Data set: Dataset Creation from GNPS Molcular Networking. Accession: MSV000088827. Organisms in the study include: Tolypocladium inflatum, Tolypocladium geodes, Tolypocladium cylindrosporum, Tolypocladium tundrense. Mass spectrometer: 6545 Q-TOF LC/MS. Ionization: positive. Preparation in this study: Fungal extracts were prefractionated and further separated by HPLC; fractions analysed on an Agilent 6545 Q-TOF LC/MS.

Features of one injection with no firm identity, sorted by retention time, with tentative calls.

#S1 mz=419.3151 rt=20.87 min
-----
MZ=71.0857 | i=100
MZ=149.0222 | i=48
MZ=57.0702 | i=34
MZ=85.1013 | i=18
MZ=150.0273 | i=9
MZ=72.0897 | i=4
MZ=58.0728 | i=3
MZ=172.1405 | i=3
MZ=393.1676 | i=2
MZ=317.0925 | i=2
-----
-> Candidate ion formulas, none certain: C26H43O4+ (score 0.81, explains 58%). The first would be C26H42O4 as [M+H]+. Under C26H43O4+: fragments: 149.0222 C8H5O3+, 85.1013 C6H13+, 71.0857 C5H11+, 57.0702 C4H9+. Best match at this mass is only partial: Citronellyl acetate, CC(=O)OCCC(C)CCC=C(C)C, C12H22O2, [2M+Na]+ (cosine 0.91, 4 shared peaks).

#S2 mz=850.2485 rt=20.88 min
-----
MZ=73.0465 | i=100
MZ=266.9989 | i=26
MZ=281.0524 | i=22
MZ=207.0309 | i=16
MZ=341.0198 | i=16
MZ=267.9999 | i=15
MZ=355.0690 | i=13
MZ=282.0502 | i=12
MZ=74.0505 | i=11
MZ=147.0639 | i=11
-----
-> No confident formula. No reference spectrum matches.

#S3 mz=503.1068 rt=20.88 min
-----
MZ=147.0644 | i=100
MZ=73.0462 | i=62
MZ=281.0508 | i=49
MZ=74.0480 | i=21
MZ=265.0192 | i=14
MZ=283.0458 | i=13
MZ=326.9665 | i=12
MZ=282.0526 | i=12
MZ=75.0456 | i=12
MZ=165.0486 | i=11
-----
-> Reads as siloxane background ion.

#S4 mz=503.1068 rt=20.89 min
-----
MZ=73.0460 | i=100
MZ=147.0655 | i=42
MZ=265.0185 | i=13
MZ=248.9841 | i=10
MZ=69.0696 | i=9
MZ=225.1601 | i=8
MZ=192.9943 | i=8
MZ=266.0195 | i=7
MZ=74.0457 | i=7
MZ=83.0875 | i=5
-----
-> Reads as siloxane background ion.

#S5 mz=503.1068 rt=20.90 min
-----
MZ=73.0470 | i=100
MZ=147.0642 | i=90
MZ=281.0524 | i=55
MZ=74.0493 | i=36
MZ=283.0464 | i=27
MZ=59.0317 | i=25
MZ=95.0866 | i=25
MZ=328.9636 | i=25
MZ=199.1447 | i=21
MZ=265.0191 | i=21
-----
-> Reads as siloxane background ion.

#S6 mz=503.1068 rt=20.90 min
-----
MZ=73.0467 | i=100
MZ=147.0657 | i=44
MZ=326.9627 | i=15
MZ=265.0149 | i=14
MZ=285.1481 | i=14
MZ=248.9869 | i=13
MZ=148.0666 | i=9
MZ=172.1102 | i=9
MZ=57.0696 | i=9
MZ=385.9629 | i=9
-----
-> Reads as siloxane background ion.

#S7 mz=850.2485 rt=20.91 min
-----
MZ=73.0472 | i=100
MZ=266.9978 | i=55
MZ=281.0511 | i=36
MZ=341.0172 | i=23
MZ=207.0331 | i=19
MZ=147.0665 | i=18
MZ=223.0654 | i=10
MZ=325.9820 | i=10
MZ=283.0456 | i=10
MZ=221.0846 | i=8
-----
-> Reads as siloxane background ion.

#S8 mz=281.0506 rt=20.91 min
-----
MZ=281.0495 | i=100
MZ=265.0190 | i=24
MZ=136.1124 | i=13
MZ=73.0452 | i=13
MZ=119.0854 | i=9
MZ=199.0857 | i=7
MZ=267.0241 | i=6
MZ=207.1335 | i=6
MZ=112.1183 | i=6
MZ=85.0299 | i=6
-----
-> Reads as siloxane background ion. A better scan would help confirm this.

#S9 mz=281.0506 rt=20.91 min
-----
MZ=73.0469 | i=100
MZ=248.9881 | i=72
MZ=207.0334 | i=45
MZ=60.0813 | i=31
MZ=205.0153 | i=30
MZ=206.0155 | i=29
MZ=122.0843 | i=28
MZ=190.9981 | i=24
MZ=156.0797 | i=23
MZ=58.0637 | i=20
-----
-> Reads as siloxane background ion.

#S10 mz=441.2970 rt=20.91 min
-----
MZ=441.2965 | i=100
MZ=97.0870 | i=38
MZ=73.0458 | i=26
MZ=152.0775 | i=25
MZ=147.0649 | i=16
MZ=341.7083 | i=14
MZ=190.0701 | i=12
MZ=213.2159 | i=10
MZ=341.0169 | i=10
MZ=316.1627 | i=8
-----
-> Ion formula probably C26H42NaO4+. A better scan would help confirm this.

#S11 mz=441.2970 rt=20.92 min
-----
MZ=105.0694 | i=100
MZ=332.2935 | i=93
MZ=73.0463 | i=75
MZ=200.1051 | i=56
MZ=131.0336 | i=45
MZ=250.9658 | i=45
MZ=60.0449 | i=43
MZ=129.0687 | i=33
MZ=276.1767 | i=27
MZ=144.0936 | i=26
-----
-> Ion formula probably C26H42NaO4+. A better scan would help confirm this.

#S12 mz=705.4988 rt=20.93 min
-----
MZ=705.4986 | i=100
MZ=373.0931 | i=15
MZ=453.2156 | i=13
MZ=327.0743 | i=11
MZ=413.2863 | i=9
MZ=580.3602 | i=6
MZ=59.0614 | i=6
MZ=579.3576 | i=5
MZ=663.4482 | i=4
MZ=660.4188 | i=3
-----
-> Ion formula probably C45H70O4P+. A better scan would help confirm this.

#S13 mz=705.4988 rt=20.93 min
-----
MZ=71.0861 | i=100 | ion=C5H11+
MZ=327.0757 | i=50 | ion=C18H16O4P+
MZ=579.3609 | i=37 | ion=C36H52O4P+
MZ=57.0701 | i=37 | ion=C4H9+
MZ=58.0738 | i=22
MZ=453.2211 | i=20 | ion=C27H34O4P+
MZ=85.1008 | i=19 | ion=C6H13+
MZ=455.1475 | i=13
MZ=454.2217 | i=11
MZ=487.4081 | i=11
-----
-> Ion formula probably C45H70O4P+.
Chance of each structure for C45H69O4P [M+H]+: tris(2-nonylphenyl) phosphate, CCCCCCCCCc1ccccc1OP(=O)(Oc1ccccc1CCCCCCCCC)Oc1ccccc1CCCCCCCCC, p=13% | tris(4-nonylphenyl) phosphate, CCCCCCCCCc1ccc(OP(=O)(Oc2ccc(CCCCCCCCC)cc2)Oc2ccc(CCCCCCCCC)cc2)cc1, p=4% | (3-nonylphenyl) bis(4-nonylphenyl) phosphate, CCCCCCCCCc1ccc(OP(=O)(Oc2ccc(CCCCCCCCC)cc2)Oc2cccc(CCCCCCCCC)c2)cc1, p=4% | none of these, p=79%

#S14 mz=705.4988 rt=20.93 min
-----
MZ=57.0702 | i=100 | ion=C4H9+
MZ=71.0859 | i=42 | ion=C5H11+
MZ=327.0756 | i=15 | ion=C18H16O4P+
MZ=328.0767 | i=12
MZ=85.0995 | i=9
MZ=83.0851 | i=7 | ion=C6H11+
MZ=149.0962 | i=4
MZ=91.0550 | i=3
MZ=283.0465 | i=3
MZ=69.0697 | i=2
-----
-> Ion formula probably C45H70O4P+. A better scan would help confirm this.
Chance of each structure for C45H69O4P [M+H]+: tris(2-nonylphenyl) phosphate, CCCCCCCCCc1ccccc1OP(=O)(Oc1ccccc1CCCCCCCCC)Oc1ccccc1CCCCCCCCC, p=9% | tris(4-nonylphenyl) phosphate, CCCCCCCCCc1ccc(OP(=O)(Oc2ccc(CCCCCCCCC)cc2)Oc2ccc(CCCCCCCCC)cc2)cc1, p=3% | (3-nonylphenyl) bis(4-nonylphenyl) phosphate, CCCCCCCCCc1ccc(OP(=O)(Oc2ccc(CCCCCCCCC)cc2)Oc2cccc(CCCCCCCCC)c2)cc1, p=3% | none of these, p=85%

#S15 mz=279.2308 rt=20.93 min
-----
MZ=67.0545 | i=100 | ion=C5H7+
MZ=73.0474 | i=52
MZ=81.0694 | i=47 | ion=C6H9+
MZ=55.0541 | i=36 | ion=C4H7+
MZ=95.0850 | i=33 | ion=C7H11+
MZ=149.0219 | i=30
MZ=96.0879 | i=26
MZ=77.0388 | i=24 | ion=C6H5+
MZ=248.9921 | i=16
MZ=192.9970 | i=14
-----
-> A weak lead: FA 18:3, C18H30O2, [M+H]+.

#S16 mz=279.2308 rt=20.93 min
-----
MZ=67.0545 | i=100 | ion=C5H7+
MZ=55.0549 | i=59 | ion=C4H7+
MZ=73.0471 | i=47
MZ=190.9979 | i=32
MZ=107.0715 | i=23
MZ=133.0123 | i=21
MZ=81.0702 | i=18 | ion=C6H9+
MZ=175.9743 | i=13
MZ=191.9975 | i=12
MZ=179.0006 | i=9
-----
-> Ion formula probably C18H31O2+.

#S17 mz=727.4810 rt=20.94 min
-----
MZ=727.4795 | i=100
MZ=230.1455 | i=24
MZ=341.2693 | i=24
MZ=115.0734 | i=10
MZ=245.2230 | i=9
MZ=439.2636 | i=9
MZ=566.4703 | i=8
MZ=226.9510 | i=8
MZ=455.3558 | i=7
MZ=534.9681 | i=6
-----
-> Ion formula probably C45H69NaO4P+. This ion alone may not settle the call.

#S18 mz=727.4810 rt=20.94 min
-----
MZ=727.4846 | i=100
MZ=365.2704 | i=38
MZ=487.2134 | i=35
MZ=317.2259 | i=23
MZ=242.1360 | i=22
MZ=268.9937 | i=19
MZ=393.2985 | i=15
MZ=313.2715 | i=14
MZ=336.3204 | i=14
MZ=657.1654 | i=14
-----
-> Ion formula probably C45H69NaO4P+. This ion alone may not settle the call.

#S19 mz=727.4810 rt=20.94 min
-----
MZ=95.0852 | i=100 | ion=C7H11+
MZ=57.0694 | i=72 | ion=C4H9+
MZ=67.0516 | i=51
MZ=57.0342 | i=34 | ion=C3H5O+
MZ=149.0919 | i=29
MZ=85.0992 | i=27
MZ=472.4118 | i=24
MZ=418.2745 | i=22
MZ=400.9720 | i=18
MZ=641.3773 | i=16
-----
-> Ion formula probably C45H69NaO4P+. This ion alone may not settle the call.

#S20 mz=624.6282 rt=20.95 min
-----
MZ=102.0900 | i=100
MZ=88.0764 | i=95 | ion=C4H10NO+
MZ=57.0705 | i=64 | ion=C4H9+
MZ=71.0861 | i=50 | ion=C5H11+
MZ=83.0840 | i=38
MZ=311.2939 | i=36 | ion=C20H39O2+
MZ=67.0550 | i=35 | ion=C5H7+
MZ=70.0650 | i=29 | ion=C4H8N+
MZ=358.3705 | i=27
MZ=58.0693 | i=26
-----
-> Ion formula C40H82NO3+; adduct and structure open. Class: Fatty Acyls.
Chance of each structure for C40H81NO3 [M+H]+: 2-[2-hydroxyethyl(octadecyl)amino]ethyl octadecanoate, CCCCCCCCCCCCCCCCCCN(CCO)CCOC(=O)CCCCCCCCCCCCCCCCC, p=48% | none of these, p=52%

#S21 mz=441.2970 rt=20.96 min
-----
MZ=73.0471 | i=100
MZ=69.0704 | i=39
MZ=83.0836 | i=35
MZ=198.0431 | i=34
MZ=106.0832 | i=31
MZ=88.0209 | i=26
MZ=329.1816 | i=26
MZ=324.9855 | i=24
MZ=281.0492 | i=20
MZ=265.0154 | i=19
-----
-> Ion formula probably C26H42NaO4+. A better scan would help confirm this. Much of the strong signal is not assigned to this ion.

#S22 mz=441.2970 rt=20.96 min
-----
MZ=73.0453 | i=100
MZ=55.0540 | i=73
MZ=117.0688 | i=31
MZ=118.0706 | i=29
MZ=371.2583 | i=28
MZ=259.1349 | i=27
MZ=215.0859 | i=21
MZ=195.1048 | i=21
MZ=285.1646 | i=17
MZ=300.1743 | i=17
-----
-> Ion formula C26H42NaO4+; adduct and structure open. This ion alone may not settle the call.

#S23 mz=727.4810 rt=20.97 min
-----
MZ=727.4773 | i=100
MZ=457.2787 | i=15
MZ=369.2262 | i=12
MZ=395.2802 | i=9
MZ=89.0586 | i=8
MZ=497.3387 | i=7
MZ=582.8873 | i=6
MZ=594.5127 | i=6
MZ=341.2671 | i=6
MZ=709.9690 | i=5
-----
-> Ion formula probably C45H69NaO4P+. This ion alone may not settle the call.

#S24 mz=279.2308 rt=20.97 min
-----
MZ=95.0856 | i=100 | ion=C7H11+
MZ=67.0544 | i=91 | ion=C5H7+
MZ=81.0693 | i=68 | ion=C6H9+
MZ=97.1000 | i=35 | ion=C7H13+
MZ=55.0542 | i=34 | ion=C4H7+
MZ=151.1474 | i=29 | ion=C11H19+
MZ=253.1127 | i=25
MZ=248.9878 | i=21
MZ=97.0627 | i=21
MZ=107.0913 | i=21
-----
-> Likely formula C18H30O2 ([M+H]+, ion C18H31O2+).

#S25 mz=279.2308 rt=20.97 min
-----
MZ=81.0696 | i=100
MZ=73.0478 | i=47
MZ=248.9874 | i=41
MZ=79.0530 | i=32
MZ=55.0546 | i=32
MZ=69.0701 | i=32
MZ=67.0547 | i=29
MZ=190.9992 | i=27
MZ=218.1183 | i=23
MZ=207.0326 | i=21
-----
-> Ion formula probably C18H31O2+. Much of the strong signal is not assigned to this ion.

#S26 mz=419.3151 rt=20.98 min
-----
MZ=149.0233 | i=100 | ion=C8H5O3+
MZ=93.0323 | i=41
MZ=57.0701 | i=29 | ion=C4H9+
MZ=65.0390 | i=20 | ion=C5H5+
MZ=121.0291 | i=19 | ion=C7H5O2+
MZ=81.0686 | i=10
MZ=69.0707 | i=10 | ion=C5H9+
MZ=71.0860 | i=8 | ion=C5H11+
MZ=208.0810 | i=8
MZ=361.2151 | i=7
-----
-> Tentatively Diisononyl phthalate, CC(C)CCCCCCOC(=O)c1ccccc1C(=O)OCCCCCCC(C)C or a related isomer (C26H42O4, [M+H]+). Class: Benzene and substituted derivatives.
Chance of each structure for C26H42O4 [M+H]+: Diisononyl phthalate, CC(C)CCCCCCOC(=O)c1ccccc1C(=O)OCCCCCCC(C)C, p=58% | CC(C)CCCCCCCOC(=O)c1ccccc1C(=O)OCCCCCC(C)C, p=6% | Dinonyl phthalate, CCCCCCCCCOC(=O)c1ccccc1C(=O)OCCCCCCCCC, p=5% | Bis(3,5,5-trimethylhexyl) phthalate, CC(CCOC(=O)c1ccccc1C(=O)OCCC(C)CC(C)(C)C)CC(C)(C)C, p=5% | CC(C)CCCCCCCCOC(=O)c1ccccc1C(=O)OCCCCC(C)C, p=4% | none of these, p=22%

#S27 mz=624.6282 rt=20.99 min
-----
MZ=340.3565 | i=100 | ion=C22H46NO+
MZ=311.2916 | i=41
MZ=624.6292 | i=26 | ion=precursor
MZ=312.2955 | i=22
MZ=341.3552 | i=17
MZ=71.0861 | i=12 | ion=C5H11+
MZ=60.0514 | i=10
MZ=57.0702 | i=10 | ion=C4H9+
MZ=338.2178 | i=8
MZ=115.0570 | i=6
-----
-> Ion formula C40H82NO3+; adduct and structure open. Class: Fatty Acyls. A better scan would help confirm this.
Chance of each structure for C40H81NO3 [M+H]+: 2-[2-hydroxyethyl(octadecyl)amino]ethyl octadecanoate, CCCCCCCCCCCCCCCCCCN(CCO)CCOC(=O)CCCCCCCCCCCCCCCCC, p=43% | none of these, p=57%

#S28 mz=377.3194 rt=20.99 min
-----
MZ=69.0699 | i=100 | ion=C5H9+
MZ=81.0702 | i=66 | ion=C6H9+
MZ=55.0542 | i=28 | ion=C4H7+
MZ=67.0528 | i=21
MZ=57.0694 | i=21 | ion=C4H9+
MZ=70.0733 | i=16
MZ=157.0977 | i=15
MZ=225.1598 | i=15
MZ=323.0838 | i=14
MZ=281.0950 | i=14
-----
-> Ion formula probably C28H41+. A better scan would help confirm this.

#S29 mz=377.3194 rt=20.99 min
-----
MZ=55.0544 | i=100 | ion=C4H7+
MZ=57.0690 | i=42 | ion=C4H9+
MZ=69.0701 | i=35 | ion=C5H9+
MZ=81.0699 | i=31 | ion=C6H9+
MZ=197.1126 | i=24
MZ=169.0995 | i=24
MZ=79.0540 | i=21 | ion=C6H7+
MZ=105.0679 | i=19
MZ=166.0739 | i=18
MZ=155.0858 | i=17 | ion=C12H11+
-----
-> Ion formula C28H41+; adduct and structure open. Class: Steroids and steroid derivatives. A better scan would help confirm this.

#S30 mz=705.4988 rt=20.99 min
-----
MZ=705.4980 | i=100 | ion=precursor
MZ=579.3591 | i=17 | ion=C36H52O4P+
MZ=71.0860 | i=11 | ion=C5H11+
MZ=453.2113 | i=8
MZ=519.7499 | i=5
MZ=663.4451 | i=4
MZ=260.9284 | i=3
MZ=327.0746 | i=2
MZ=580.3701 | i=2 | ion=C36H53O4P+•
MZ=423.2996 | i=2 | ion=C25H44O3P+
-----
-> Ion formula probably C45H70O4P+.
Chance of each structure for C45H69O4P [M+H]+: tris(2-nonylphenyl) phosphate, CCCCCCCCCc1ccccc1OP(=O)(Oc1ccccc1CCCCCCCCC)Oc1ccccc1CCCCCCCCC, p=43% | (3-nonylphenyl) bis(4-nonylphenyl) phosphate, CCCCCCCCCc1ccc(OP(=O)(Oc2ccc(CCCCCCCCC)cc2)Oc2cccc(CCCCCCCCC)c2)cc1, p=4% | tris(3-nonylphenyl) phosphate, CCCCCCCCCc1cccc(OP(=O)(Oc2cccc(CCCCCCCCC)c2)Oc2cccc(CCCCCCCCC)c2)c1, p=3% | tris(4-nonylphenyl) phosphate, CCCCCCCCCc1ccc(OP(=O)(Oc2ccc(CCCCCCCCC)cc2)Oc2ccc(CCCCCCCCC)cc2)cc1, p=3% | none of these, p=47%
